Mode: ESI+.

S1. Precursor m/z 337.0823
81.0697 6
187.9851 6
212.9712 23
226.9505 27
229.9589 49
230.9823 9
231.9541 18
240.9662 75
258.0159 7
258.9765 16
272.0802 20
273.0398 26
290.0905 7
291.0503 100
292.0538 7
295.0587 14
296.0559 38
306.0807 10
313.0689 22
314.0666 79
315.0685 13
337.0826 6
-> By mass alone: 81.0697 C6H9+. No formula scored well. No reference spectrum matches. Retention time: 0.3 min.

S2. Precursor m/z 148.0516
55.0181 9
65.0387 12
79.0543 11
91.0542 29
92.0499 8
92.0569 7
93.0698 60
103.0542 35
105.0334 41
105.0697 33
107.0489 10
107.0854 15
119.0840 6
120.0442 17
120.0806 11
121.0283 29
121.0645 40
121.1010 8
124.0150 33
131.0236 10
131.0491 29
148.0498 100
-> By mass alone: 107.0489 C7H7O+, 103.0542 C8H7+, 92.0499 C6H6N+, 91.0542 C7H7+, 79.0543 C6H7+, 65.0387 C5H5+, 55.0181 C3H3O+. No formula scored well. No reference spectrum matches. Retention time: 4.7 min.

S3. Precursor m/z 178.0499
58.0653 42
59.0731 3
88.0213 5
91.0539 18 C7H7+ loss of C2HNO3
105.0698 4
119.0488 95 C8H7O+ loss of CHNO2
120.0521 4
122.0965 3
132.0802 3
133.0645 7
133.1007 3
135.0439 3
136.0392 4 C7H6NO2+ loss of C2H2O
136.0753 9
137.0594 5
138.0545 5
149.0594 4
150.0909 11
160.0387 19 C9H6NO2+ loss of H2O
160.0749 10
161.0592 8
178.0493 100 C9H8NO3+ precursor
-> Ion formula probably C9H8NO3+. The call may need more than this one scan. Retention time: 4.8 min.

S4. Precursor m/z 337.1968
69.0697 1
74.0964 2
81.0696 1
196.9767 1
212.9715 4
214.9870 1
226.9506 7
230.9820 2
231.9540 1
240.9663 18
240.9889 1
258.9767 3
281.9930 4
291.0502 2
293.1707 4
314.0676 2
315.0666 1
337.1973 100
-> Ion formula probably C17H30NaO5+. A better scan would help confirm this. Retention time: 4.9 min.

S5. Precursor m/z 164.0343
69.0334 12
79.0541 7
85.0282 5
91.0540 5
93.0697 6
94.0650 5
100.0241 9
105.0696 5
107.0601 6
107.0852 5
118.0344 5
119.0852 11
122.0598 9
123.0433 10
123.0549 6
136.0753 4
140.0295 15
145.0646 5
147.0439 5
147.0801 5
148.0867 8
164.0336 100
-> By mass alone: 85.0282 C4H5O2+, 69.0334 C4H5O+. No formula scored well. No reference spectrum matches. Retention time: 6.6 min.

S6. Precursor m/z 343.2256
67.0545 16 C5H7+
81.0700 6 C6H9+
83.0855 5 C6H11+
89.0596 5
95.0490 16 C6H7O+
95.0854 9 C7H11+
102.0911 41
105.0333 65 C7H5O+
109.1011 66 C8H13+
123.0436 9 C7H7O2+
123.1165 10 C9H15+
133.1012 10 C10H13+
145.1009 6 C11H13+
147.1167 8 C11H15+
155.0698 9 C8H11O3+
163.0749 100 C10H11O2+
173.1329 7 C13H17+
187.1485 8 C14H19+
189.1641 8 C14H21+
203.1057 7 C13H15O2+
244.1550 16
343.2255 24 C22H31O3+ precursor
-> Ion formula probably C22H31O3+. Retention time: 6.8 min.

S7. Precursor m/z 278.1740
67.0542 10 C5H7+
69.0698 6 C5H9+
79.0541 5 C6H7+
81.0697 14 C6H9+
93.0697 9 C7H9+
95.0853 14 C7H11+
105.0696 4 C8H9+
107.0851 6 C8H11+
109.1011 8 C8H13+
121.1011 6 C9H13+
135.1167 6 C10H15+
140.0341 16 C6H6NO3+
147.1162 6 C11H15+
149.0230 11 C8H5O3+
154.0490 6 C7H8NO3+
163.1477 6 C12H19+
217.0861 7
219.0586 5
235.1690 7 C15H23O2+ loss of HNCO
236.1722 18
261.0750 6
278.1742 100 C16H24NO3+ precursor
-> Ion C16H24NO3+, likely [M+H]+ of C16H23NO3; structure open. Retention time: 6.8 min.
Chance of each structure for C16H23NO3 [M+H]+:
0.18 Cordypyridone B, C=CC1(C)CC(C)CC(C)C1c1c(O)ccn(O)c1=O
0.08 CC1CC(C)C2c3c(ccn(O)c3=O)OC(C)C2(C)C1
0.04 Asperpyridone A, COn1ccc2c(c1=O)C1C(C)CC(C)CC1C(C)O2
0.04 Hypocrellutin A, CC1CC(C)C2c3c(ccn(O)c3=O)OC(C)(C1)C2C
0.03 Methyl pyridoxatin, C=CC1CC(C)CC(C)C1c1c(O)ccn(OC)c1=O
0.63 something else

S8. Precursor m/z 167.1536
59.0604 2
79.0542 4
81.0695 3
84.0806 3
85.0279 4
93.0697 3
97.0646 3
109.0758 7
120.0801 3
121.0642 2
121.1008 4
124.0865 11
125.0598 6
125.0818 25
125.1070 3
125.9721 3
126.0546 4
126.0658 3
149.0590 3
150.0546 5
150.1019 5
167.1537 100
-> Ion formula probably C10H19N2+. The call may need more than this one scan. Retention time: 9.7 min.

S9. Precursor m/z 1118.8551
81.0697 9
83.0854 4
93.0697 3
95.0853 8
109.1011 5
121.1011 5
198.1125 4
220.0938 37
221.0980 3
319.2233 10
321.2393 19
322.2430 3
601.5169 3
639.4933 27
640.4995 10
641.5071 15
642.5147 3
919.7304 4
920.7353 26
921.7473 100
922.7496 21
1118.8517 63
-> By mass alone: 95.0853 C7H11+, 81.0697 C6H9+. No formula scored well. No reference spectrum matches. Retention time: 10.1 min.

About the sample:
Mass spectrometer: Q Exactive
Sample metadata: run type: blank; method: C18 reverse phase, positive ESI, Q Exactive
Title: Chemical and Genetic Fungal Diversity
Repository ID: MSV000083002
